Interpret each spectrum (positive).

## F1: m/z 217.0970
98.9764 223
114.9483 122
115.0542 118 C9H7+
117.0589 90
130.0640 165 C9H8N+ loss of C3H5NO2
132.9593 276
142.9550 375
143.9571 89
144.0804 999 C10H10N+ loss of C2H3NO2
145.0845 121
Ion C12H13N2O2+, likely [M+H]+ of C12H12N2O2; structure open. This scan alone may not settle the call. Retention 2.3 min.

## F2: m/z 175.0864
77.0368 116
128.0482 240
129.0441 523 C8H5N2+ loss of C2H6O
130.0647 325 C9H8N+ loss of CH3NO
144.0682 118 C9H8N2+•
145.0774 454
156.0691 394
157.0755 558 C10H9N2+ loss of H2O
158.0810 128
159.0685 999 C10H9NO+•
Ion formula probably C10H11N2O+. Retention 2.7 min.

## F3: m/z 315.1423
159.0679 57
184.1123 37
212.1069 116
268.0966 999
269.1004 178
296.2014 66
Tentatively Coumarin 314, CCOC(=O)c1cc2cc3c4c(c2oc1=O)CCCN4CCC3 (C18H19NO4, [M+H]+). The selected precursor is its M+1 isotope peak. Retention 5.6 min.

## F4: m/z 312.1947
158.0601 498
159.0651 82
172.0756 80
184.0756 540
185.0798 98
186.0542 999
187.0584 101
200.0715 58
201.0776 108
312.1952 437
Tentative formulas, best first: C20H26NO2+, score 0.63. The first would be C20H25NO2 as [M+H]+. Under C20H26NO2+: assigned ions: 186.0542 C11H8NO2+, 184.0756 C12H10NO+, 172.0756 C11H10NO+, 158.0601 C10H8NO+. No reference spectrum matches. Retention 6.4 min.

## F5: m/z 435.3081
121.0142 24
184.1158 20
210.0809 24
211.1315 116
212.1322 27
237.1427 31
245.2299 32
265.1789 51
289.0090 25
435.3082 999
Formula: undetermined. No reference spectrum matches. Retention 9.0 min.

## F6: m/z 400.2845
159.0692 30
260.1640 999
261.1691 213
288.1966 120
Tentative formulas, best first: C25H38NO3+, score 0.42. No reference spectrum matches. Retention 9.0 min.

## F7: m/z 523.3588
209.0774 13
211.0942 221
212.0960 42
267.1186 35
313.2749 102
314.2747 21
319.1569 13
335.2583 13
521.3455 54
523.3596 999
Composition C28H52NaO7+; not identified further. This scan alone may not settle the call. Retention 9.1 min.

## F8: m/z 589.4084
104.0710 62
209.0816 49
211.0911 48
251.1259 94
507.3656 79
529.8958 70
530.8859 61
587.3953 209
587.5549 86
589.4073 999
Ion formula probably C35H57O7+. Retention 9.7 min.

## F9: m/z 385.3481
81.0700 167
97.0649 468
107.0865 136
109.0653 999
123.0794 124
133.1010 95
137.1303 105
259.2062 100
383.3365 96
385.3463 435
Small ions: 133.1010 C10H13+, 97.0649 C6H9O+, 81.0700 C6H9+. Formula: undetermined. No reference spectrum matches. Retention 11.1 min.

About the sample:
Species: Pseudomonas aeruginosa
MS platform: impact
Preparation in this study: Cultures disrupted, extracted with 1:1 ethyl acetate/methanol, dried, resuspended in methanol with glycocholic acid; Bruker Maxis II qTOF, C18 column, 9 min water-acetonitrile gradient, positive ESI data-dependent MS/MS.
Run details: setting: static 24-well plate, 37 C; porcine gastric mucin % w/v: 0.5; strain: PAO1; medium: Winstanley artificial sputum medium; time: 72 h
Study: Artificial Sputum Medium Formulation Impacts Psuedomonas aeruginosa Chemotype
